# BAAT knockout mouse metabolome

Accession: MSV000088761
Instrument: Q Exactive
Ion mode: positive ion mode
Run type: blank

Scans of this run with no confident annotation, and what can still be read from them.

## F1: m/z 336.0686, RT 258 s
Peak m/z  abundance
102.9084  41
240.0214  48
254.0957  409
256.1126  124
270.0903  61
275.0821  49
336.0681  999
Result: Likely formula C19H13NO3S ([M+H]+, ion C19H14NO3S+).
Peak formulas, by exact mass: m/z 336.0681 precursor; m/z 270.0903 C19H12NO+; m/z 256.1126 C19H14N+; m/z 254.0957 C19H12N+
Candidates for C19H13NO3S [M+H]+, with the chance of each: 2-phenanthridin-6-ylbenzenesulfonic acid, O=S(=O)(O)c1ccccc1-c1nc2ccccc2c2ccccc12, p=0.08; 3-benzo[b]quinolizin-5-ium-11-ylbenzenesulfonic acid, O=S(=O)([O-])c1cccc(-c2c3ccccc3c[n+]3ccccc23)c1, p=0.04; O=S(=O)(O)c1c2ccccc2c(-c2ccccn2)c2ccccc12 (in silico), p=0.03; not listed, p=0.85

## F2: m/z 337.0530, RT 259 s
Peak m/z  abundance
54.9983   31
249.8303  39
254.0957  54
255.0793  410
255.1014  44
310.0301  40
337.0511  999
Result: Best ion formula, uncertain: C19H13O4S+. This scan alone may not settle the call.
Peak formulas, by exact mass: m/z 337.0511 precursor; m/z 255.0793 C19H11O+
Candidates for C19H12O4S [M+H]+, with the chance of each: O=S1(=O)OC2(c3ccccc3Oc3ccccc32)c2ccccc21, p=0.18; not listed, p=0.82

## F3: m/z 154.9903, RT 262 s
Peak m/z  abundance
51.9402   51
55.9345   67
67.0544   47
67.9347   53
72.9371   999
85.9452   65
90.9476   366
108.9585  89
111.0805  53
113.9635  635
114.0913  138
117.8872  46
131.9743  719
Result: Likely inorganic or metal-containing ion.

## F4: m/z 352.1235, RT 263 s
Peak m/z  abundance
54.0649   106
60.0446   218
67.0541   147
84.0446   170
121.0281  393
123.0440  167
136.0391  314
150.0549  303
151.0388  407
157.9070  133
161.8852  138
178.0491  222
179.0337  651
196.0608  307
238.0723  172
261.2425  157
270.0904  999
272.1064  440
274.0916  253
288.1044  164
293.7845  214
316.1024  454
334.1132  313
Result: Likely formula C13H21NO10 ([M+H]+, ion C13H22NO10+).
Peak formulas, by exact mass: m/z 334.1132 C13H20NO9+; m/z 316.1024 C13H18NO8+; m/z 274.0916 C11H16NO7+; m/z 179.0337 C9H7O4+; m/z 178.0491 C9H8NO3+; m/z 151.0388 C8H7O3+; m/z 150.0549 C8H8NO2+; m/z 136.0391 C7H6NO2+; m/z 123.0440 C7H7O2+; m/z 121.0281 C7H5O2+; m/z 84.0446 C4H6NO+; m/z 67.0541 C5H7+; m/z 60.0446 C2H6NO+
Candidates for C13H21NO10 [M+H]+, with the chance of each: N-Acetyl-9-O-acetylneuraminic acid, CC(=O)NC1C(O)CC(O)(C(=O)O)OC1C(O)C(O)COC(C)=O, p=0.24; 7-O-Acetyl-N-acetylneuraminic acid, CC(=O)NC1C(O)CC(O)(C(=O)O)OC1C(OC(C)=O)C(O)CO, p=0.11; CC(=O)NC1C(O)CC(O)(C(=O)O)OC1C(O)C(CO)OC(C)=O, p=0.04; not listed, p=0.61

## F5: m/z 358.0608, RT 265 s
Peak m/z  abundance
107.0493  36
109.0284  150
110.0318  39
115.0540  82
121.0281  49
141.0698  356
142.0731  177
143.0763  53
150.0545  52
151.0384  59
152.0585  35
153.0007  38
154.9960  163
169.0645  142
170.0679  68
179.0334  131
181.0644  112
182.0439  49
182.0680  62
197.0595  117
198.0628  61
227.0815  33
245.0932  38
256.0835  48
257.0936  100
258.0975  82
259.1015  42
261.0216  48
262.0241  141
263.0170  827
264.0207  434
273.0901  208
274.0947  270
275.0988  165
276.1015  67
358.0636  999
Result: Likely metal adduct ion.

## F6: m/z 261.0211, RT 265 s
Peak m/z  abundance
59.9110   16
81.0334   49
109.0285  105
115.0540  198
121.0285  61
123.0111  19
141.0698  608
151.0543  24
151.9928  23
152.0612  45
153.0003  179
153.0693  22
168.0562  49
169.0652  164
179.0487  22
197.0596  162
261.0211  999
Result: Likely formula C13H8O4S ([M+H]+, ion C13H9O4S+).
Peak formulas, by exact mass: m/z 261.0211 precursor; m/z 197.0596 C13H9O2+; m/z 169.0652 C12H9O+; m/z 153.0003 C7H5O2S+; m/z 141.0698 C11H9+; m/z 121.0285 C7H5O2+; m/z 115.0540 C9H7+; m/z 109.0285 C6H5O2+; m/z 81.0334 C5H5O+
Candidates for C13H8O4S [M+H]+, with the chance of each: O=C1Oc2ccccc2S(=O)(=O)c2ccccc21 (in silico), p=0.07; 3-hydroxy-10,10-dioxothioxanthen-9-one, O=C1c2ccccc2S(=O)(=O)c2cc(O)ccc21, p=0.06; O=C1c2ccccc2OS(=O)(=O)c2ccccc21 (in silico), p=0.05; 10,10-dioxophenoxathiine-3-carbaldehyde, O=Cc1ccc2c(c1)Oc1ccccc1S2(=O)=O, p=0.03; not listed, p=0.79

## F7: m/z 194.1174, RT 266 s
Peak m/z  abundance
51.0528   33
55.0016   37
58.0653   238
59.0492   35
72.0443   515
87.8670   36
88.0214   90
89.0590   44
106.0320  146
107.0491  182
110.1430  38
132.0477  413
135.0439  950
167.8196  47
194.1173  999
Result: Likely formula C11H15NO2 ([M+H]+, ion C11H16NO2+). This scan alone may not settle the call.
Peak formulas, by exact mass: m/z 194.1173 precursor; m/z 135.0439 C8H7O2+; m/z 107.0491 C7H7O+; m/z 72.0443 C3H6NO+; m/z 58.0653 C3H8N+
Candidates for C11H15NO2 [M+H]+, with the chance of each: 2-phenyl-2-(propylamino)acetic acid, CCCNC(C(=O)O)c1ccccc1, p=0.18; Butyl 4-aminobenzoate, CCCCOC(=O)c1ccc(N)cc1, p=0.03; not listed, p=0.79

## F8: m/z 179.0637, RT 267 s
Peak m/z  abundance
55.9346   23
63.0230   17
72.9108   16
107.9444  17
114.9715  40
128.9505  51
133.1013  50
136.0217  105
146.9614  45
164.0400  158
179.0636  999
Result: Likely formula C9H10N2S ([M+H]+, ion C9H11N2S+).
Peak formulas, by exact mass: m/z 179.0636 precursor; m/z 164.0400 C8H8N2S+•; m/z 136.0217 C7H6NS+; m/z 63.0230 C5H3+
Candidates for C9H10N2S [M+H]+, with the chance of each: N,N-dimethyl-1,3-benzothiazol-2-amine, CN(C)c1nc2ccccc2s1, p=0.50; not listed, p=0.50
